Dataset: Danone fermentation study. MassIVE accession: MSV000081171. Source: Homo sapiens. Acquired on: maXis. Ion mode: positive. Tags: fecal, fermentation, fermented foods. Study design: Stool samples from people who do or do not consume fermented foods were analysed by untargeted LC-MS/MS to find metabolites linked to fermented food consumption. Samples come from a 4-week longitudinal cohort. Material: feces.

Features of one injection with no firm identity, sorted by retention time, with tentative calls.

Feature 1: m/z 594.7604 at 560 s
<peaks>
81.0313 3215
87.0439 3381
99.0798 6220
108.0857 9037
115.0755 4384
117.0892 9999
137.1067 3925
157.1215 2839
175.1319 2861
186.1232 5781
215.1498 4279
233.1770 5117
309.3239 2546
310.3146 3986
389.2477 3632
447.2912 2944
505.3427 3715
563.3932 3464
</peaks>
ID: By mass alone: 137.1067 C8H13N2+, 115.0755 C6H11O2+, 87.0439 C4H7O2+. No confident formula. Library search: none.

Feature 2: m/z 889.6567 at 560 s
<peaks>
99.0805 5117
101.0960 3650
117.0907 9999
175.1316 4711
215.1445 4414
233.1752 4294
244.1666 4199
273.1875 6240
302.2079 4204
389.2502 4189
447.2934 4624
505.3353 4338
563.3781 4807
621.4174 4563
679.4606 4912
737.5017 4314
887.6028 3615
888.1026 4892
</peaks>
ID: By mass alone: 99.0805 C6H11O+. No confident formula. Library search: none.

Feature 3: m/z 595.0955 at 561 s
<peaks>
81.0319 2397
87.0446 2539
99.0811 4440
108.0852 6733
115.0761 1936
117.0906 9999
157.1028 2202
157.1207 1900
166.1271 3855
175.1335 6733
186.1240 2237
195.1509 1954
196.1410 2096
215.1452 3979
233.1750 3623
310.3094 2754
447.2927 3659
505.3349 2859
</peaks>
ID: By mass alone: 115.0761 C6H11O2+, 99.0811 C6H11O+, 87.0446 C4H7O2+. No confident formula. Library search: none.

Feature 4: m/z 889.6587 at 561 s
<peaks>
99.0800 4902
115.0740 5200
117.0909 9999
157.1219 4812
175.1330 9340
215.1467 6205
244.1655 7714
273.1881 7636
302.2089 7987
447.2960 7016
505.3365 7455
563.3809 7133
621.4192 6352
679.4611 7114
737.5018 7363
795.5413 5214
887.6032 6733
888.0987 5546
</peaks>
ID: No confident formula. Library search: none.

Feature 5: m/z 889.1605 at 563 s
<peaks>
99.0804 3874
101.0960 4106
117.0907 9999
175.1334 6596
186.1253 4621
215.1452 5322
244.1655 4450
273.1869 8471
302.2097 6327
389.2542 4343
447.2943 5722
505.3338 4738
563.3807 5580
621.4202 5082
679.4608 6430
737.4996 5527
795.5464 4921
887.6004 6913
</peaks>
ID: By mass alone: 99.0804 C6H11O+. No confident formula. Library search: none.

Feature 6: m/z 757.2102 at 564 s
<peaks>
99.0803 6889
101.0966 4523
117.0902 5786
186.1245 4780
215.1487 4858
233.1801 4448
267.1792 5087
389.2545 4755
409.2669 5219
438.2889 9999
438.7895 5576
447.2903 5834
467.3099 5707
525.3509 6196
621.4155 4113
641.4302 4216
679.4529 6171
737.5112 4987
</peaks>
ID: By mass alone: 101.0966 C6H13O+. No confident formula. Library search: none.

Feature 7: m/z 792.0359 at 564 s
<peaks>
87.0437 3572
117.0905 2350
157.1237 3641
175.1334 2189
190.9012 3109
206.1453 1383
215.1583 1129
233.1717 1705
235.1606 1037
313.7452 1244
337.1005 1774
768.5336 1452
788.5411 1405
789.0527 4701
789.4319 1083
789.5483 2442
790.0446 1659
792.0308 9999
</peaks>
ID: By mass alone: 87.0437 C4H7O2+. No confident formula. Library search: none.

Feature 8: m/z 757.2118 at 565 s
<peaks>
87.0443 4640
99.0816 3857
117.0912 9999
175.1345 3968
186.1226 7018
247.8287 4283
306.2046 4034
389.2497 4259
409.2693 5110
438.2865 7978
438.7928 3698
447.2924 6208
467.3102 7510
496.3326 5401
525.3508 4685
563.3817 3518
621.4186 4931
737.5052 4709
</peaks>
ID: By mass alone: 117.0912 C6H13O2+, 87.0443 C4H7O2+. No confident formula. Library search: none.

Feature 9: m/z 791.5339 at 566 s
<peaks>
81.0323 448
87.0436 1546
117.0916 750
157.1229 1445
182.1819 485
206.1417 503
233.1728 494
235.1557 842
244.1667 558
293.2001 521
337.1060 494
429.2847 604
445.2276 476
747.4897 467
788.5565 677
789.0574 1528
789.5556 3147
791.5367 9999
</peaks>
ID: By mass alone: 157.1229 C9H17O2+, 117.0916 C6H13O2+, 87.0436 C4H7O2+. No confident formula. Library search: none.

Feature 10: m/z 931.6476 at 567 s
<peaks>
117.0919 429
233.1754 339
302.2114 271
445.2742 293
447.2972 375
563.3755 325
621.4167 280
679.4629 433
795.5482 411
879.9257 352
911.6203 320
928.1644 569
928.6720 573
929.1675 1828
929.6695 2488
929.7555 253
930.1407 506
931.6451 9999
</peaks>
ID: By mass alone: 117.0919 C6H13O2+. No confident formula. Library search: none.

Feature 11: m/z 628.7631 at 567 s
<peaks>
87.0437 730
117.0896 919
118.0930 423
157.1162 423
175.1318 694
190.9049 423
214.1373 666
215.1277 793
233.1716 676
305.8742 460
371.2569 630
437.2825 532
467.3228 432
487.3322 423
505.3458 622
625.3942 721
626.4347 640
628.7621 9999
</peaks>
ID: Likely inorganic or metal-containing ion. This scan alone may not settle the call.

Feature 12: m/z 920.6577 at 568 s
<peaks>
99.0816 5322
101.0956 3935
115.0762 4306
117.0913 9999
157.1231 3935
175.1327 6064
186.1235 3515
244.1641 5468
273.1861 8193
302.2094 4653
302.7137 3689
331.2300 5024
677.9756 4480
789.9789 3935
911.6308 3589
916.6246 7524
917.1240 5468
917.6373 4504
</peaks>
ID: By mass alone: 157.1231 C9H17O2+, 117.0913 C6H13O2+, 115.0762 C6H11O2+. No confident formula. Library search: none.

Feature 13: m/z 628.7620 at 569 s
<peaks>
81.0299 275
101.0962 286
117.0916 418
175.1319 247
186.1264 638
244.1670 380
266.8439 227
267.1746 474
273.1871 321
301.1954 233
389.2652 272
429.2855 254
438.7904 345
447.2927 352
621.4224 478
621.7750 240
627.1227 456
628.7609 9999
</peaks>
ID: Likely inorganic or metal-containing ion. This scan alone may not settle the call.

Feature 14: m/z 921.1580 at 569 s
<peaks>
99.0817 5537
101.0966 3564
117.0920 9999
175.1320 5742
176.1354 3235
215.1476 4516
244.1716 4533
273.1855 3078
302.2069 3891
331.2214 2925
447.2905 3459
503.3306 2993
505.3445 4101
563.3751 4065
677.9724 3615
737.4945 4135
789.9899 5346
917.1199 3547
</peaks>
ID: By mass alone: 101.0966 C6H13O+. No confident formula. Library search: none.

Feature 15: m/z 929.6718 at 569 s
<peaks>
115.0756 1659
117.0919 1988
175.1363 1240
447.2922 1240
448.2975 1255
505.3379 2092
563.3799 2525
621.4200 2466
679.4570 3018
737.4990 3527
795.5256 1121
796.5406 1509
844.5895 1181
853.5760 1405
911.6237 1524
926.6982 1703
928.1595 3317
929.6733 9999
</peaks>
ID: By mass alone: 117.0919 C6H13O2+, 115.0756 C6H11O2+. No confident formula. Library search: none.

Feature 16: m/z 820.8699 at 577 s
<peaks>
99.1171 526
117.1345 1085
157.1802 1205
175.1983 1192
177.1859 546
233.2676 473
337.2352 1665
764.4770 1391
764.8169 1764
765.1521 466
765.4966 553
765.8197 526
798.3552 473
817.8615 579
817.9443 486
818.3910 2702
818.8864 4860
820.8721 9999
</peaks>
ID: By mass alone: 99.1171 C7H15+. No confident formula. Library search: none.

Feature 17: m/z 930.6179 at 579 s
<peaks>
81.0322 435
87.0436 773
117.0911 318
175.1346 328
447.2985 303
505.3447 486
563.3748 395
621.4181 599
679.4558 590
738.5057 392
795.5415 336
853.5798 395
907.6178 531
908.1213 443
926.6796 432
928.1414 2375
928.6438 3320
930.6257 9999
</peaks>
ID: By mass alone: 117.0911 C6H13O2+, 87.0436 C4H7O2+. No confident formula. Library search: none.

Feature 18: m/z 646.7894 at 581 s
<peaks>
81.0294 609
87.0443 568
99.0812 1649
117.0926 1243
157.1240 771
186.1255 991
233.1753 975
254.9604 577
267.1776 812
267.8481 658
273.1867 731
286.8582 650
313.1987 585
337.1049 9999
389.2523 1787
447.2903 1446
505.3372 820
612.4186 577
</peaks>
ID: By mass alone: 99.0812 C6H11O+, 87.0443 C4H7O2+. No confident formula. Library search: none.

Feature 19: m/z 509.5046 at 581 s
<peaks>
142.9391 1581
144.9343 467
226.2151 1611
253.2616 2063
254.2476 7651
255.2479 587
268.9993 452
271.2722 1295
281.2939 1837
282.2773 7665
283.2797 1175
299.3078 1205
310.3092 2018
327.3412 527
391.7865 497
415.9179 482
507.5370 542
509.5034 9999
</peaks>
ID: Composition C32H65N2O2+; not identified further. This scan alone may not settle the call.

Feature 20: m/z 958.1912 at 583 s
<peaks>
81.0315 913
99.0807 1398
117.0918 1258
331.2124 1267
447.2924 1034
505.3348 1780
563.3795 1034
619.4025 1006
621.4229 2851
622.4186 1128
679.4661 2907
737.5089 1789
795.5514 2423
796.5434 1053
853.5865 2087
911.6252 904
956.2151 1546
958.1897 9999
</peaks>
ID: By mass alone: 117.0918 C6H13O2+, 99.0807 C6H11O+. No confident formula. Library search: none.

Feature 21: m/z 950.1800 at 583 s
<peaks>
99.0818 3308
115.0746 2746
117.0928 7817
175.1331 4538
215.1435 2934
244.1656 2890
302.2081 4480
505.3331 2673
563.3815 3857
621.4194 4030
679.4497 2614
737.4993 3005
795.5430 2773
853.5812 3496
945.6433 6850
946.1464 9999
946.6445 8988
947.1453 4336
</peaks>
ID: No confident formula. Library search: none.

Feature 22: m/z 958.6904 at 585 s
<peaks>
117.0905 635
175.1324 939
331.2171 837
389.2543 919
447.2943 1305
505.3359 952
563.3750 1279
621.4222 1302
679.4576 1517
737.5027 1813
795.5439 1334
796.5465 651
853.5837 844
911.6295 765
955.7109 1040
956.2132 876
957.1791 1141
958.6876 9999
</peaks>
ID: No confident formula. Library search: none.

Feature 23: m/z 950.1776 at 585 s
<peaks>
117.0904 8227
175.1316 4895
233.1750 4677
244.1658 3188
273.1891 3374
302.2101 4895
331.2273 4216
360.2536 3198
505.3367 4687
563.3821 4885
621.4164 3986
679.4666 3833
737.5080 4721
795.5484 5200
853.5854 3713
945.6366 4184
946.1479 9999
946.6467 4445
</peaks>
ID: No confident formula. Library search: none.

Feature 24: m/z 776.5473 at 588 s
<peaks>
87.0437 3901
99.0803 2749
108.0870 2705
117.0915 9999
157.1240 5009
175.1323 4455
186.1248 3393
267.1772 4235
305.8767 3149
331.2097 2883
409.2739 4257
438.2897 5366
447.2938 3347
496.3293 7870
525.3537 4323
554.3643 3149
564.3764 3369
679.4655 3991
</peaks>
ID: By mass alone: 117.0915 C6H13O2+, 87.0437 C4H7O2+. No confident formula. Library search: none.

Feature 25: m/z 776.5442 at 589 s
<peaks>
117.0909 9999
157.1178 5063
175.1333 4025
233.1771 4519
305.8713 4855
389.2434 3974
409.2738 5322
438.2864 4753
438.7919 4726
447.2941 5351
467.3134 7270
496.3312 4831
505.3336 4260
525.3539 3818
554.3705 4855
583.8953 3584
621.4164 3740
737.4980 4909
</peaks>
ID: No confident formula. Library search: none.
